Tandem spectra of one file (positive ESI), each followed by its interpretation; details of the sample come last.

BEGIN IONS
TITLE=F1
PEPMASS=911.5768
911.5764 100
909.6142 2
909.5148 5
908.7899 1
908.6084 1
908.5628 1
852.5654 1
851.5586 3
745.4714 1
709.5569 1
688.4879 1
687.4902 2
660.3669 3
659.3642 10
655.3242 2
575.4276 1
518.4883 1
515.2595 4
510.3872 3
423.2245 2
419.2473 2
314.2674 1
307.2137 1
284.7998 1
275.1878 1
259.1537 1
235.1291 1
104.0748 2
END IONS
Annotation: No confident formula. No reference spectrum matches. Observed at 551 s.

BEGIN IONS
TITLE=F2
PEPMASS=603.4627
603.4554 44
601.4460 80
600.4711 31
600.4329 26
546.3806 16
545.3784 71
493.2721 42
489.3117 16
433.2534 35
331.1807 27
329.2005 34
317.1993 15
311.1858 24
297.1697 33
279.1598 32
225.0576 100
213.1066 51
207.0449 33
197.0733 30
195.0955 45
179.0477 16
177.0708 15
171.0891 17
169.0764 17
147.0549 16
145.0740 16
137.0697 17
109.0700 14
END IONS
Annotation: Fragments with one fitting formula: 169.0764 C11H9N2+, 147.0549 C8H7N2O+. No confident formula. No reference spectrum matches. Observed at 559 s.

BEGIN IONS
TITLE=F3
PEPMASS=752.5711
750.5583 12
734.5533 12
687.4832 11
573.5068 14
572.5030 41 C37H66NO3+
555.4960 29
554.4915 69 C37H64NO2+
536.4797 24
524.4786 10
394.3241 23 C28H42O+•
376.3122 36 C28H40+•
292.2514 19
281.2527 16
280.2485 100
276.2245 11
275.2234 34 C18H29NO+•
274.2370 51 C15H32NO3+
263.2209 11 C14H31O4+
258.2143 15
257.2107 84 C15H29O3+
245.2103 10 C14H29O3+
237.0826 28
179.1557 23
145.0747 12
131.0570 10
109.0701 12
95.0512 12
81.0345 19
END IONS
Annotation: Tentative composition C43H78NO9+. Another ion of the same compound would help confirm this. Estimated probability 0.56. Observed at 560 s.

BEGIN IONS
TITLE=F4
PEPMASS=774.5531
774.5519 100 precursor
772.5109 5
771.5643 3
771.5012 5
771.1860 3
705.4705 3
688.4924 2
687.4838 3 C41H67O8+
612.5065 3
518.4874 3
500.4746 3
262.2338 2
259.0662 4
185.0561 6
184.0510 52 C12H8O2+•
END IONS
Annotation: Likely the lipid HexCer 37:4;O3 (C43H77NO9, [M+Na]+). This scan alone may not settle the call. Estimated probability 0.72. Observed at 562 s.

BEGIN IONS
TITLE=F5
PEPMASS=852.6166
850.5740 4
849.9003 5
849.5628 8
687.4787 17
685.4695 4
669.6050 13
668.6081 45
667.6030 100 C45H79O3+
533.2485 7
429.3092 6
428.3089 10
425.2983 4
253.2699 5
184.0506 12
183.1885 6
135.0893 4
85.0644 9 C5H9O+
71.0481 5
END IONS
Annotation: Tentative composition C48H87NO9P+. Estimated probability 0.52. Observed at 571 s.

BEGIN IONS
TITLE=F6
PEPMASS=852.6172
852.6226 35
850.7323 6
850.5740 4
849.5676 5
687.4835 15
669.6073 13
668.6068 47
667.6019 100 C45H79O3+
652.4371 5
576.1967 6
546.1830 5
460.3729 4
428.3101 4
425.2990 7
203.0318 11 C4H12O7P+
201.0162 9 C4H10O7P+
184.0509 12 C12H8O2+•
183.1882 5
155.1531 7
127.1194 5
99.0840 5
85.0668 7
END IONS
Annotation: Tentative composition C48H87NO9P+. Estimated probability 0.52. Observed at 576 s.

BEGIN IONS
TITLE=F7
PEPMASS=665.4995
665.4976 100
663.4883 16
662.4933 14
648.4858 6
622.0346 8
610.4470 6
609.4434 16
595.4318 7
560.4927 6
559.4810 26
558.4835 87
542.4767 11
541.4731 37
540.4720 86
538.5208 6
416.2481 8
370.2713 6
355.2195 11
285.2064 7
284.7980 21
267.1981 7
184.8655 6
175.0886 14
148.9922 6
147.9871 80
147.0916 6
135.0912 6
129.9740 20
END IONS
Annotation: Fragments with one fitting formula: 135.0912 C8H11N2+. No confident formula. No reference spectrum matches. Observed at 579 s.

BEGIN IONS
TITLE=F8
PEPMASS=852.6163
852.6111 6 precursor
850.5824 7
849.6065 7
849.5610 5
789.5453 5 C46H78O8P+
688.4795 4
687.4844 16
669.6058 15
668.6044 47
667.6041 100 C45H79O3+
629.4579 4
623.4375 4
578.2124 7
547.1900 7
546.1788 24
428.3107 11
253.2727 4
184.0505 14
169.1653 4
154.9854 6
141.1373 7
128.1148 6
127.1226 6
99.0845 7
85.0661 13
71.0488 4 C4H7O+
END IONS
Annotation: Tentative composition C48H87NO9P+. Estimated probability 0.52. Observed at 580 s.

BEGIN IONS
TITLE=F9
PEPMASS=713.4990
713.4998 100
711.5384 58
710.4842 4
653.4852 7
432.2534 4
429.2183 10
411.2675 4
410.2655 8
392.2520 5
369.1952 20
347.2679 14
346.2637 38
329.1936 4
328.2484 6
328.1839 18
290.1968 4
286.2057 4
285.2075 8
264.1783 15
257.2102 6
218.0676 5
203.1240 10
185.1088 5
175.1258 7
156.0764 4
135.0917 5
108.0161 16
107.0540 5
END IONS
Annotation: Fragments with one fitting formula: 156.0764 C6H10N3O2+, 135.0917 C8H11N2+. No confident formula. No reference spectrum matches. Observed at 587 s.

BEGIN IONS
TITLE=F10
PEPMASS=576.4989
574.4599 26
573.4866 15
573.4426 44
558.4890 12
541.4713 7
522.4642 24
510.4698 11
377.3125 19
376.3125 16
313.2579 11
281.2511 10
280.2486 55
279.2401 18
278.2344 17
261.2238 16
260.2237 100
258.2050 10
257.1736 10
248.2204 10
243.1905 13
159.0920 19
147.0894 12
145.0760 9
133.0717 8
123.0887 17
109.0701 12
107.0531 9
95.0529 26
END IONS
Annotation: Fragments with one fitting formula: 145.0760 C9H9N2+. No confident formula. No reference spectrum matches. Observed at 592 s.

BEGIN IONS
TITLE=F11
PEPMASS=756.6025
738.5930 8
577.5390 7
576.5323 15
560.5368 9
559.5282 14
558.5223 27
397.3413 4
396.3400 16 C28H44O+•
300.2771 15
294.2662 9
277.2571 19
276.2543 100 C15H34NO3+
259.2265 19 C15H31O3+
END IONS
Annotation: Tentative composition C43H82NO9+. This scan alone may not settle the call. Estimated probability 0.70. Observed at 592 s.

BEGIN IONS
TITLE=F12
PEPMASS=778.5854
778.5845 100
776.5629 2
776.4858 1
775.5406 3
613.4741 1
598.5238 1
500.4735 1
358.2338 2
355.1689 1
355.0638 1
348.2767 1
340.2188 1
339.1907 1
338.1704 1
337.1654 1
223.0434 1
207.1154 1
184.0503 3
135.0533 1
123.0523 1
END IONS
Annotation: Tentative composition C43H81NNaO9+. Another ion of the same compound would help confirm this. Observed at 593 s.

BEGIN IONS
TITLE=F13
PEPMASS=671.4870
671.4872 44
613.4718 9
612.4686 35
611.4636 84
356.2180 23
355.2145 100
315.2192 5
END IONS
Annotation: Tentative composition C39H68NaO7+. Observed at 599 s.

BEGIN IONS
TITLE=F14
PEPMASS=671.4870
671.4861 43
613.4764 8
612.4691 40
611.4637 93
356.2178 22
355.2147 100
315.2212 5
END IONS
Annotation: Tentative composition C39H68NaO7+. Observed at 601 s.

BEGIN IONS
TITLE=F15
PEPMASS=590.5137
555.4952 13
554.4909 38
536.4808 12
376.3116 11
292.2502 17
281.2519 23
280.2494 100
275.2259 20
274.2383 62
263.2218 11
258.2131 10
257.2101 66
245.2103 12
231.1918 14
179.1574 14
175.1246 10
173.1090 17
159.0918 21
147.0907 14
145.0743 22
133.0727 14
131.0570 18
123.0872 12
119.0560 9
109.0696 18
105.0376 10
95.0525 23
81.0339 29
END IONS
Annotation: Neutral losses: 2 H2O to 554.4909, 3 H2O to 536.4808. Fragments with one fitting formula: 81.0339 C5H5O+. No confident formula. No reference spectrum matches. Observed at 603 s.

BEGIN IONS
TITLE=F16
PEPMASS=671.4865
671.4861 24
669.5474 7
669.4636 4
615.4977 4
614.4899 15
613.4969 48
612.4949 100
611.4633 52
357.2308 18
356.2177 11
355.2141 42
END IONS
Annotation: Ion formula C39H68NaO7+; adduct and structure open. Observed at 603 s.

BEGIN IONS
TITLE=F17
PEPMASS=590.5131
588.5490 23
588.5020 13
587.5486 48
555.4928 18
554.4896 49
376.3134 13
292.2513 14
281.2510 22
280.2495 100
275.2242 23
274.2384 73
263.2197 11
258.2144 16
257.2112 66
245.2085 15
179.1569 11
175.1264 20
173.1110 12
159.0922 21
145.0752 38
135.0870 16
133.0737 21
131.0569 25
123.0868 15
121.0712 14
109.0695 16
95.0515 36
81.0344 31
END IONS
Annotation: Neutral losses: 2 H2O to 554.4896. No confident formula. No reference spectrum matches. Observed at 604 s.

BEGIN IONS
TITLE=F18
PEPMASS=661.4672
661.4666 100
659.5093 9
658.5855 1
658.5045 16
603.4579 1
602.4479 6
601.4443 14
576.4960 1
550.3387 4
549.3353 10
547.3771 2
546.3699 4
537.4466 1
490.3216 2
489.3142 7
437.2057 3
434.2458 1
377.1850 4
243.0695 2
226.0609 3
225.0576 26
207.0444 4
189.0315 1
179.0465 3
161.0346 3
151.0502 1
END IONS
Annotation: Tentative composition C37H66NaO8+. Observed at 612 s.

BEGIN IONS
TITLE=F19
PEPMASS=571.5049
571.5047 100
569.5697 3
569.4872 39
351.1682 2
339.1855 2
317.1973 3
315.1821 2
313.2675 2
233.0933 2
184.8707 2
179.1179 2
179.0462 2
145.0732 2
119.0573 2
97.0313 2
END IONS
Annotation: Candidate ion formulas, none certain: C33H67N2O5+ (39% of fragment height). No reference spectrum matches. Observed at 620 s.

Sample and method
Organism: Sarcophyton trocheliophorum
Acquired on: maXis
Preparation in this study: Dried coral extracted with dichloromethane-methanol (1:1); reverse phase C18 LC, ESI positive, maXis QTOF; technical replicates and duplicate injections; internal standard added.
Material: soft coral crude extract
Latitude and longitude as deposited: 7.31 N, 134.52 E
Extract: dichloromethane-methanol (1:1)
Method: C18 reverse phase, ESI positive, maXis
Setting: KB Channel
Study: Sarcophyton coral samples from Palau
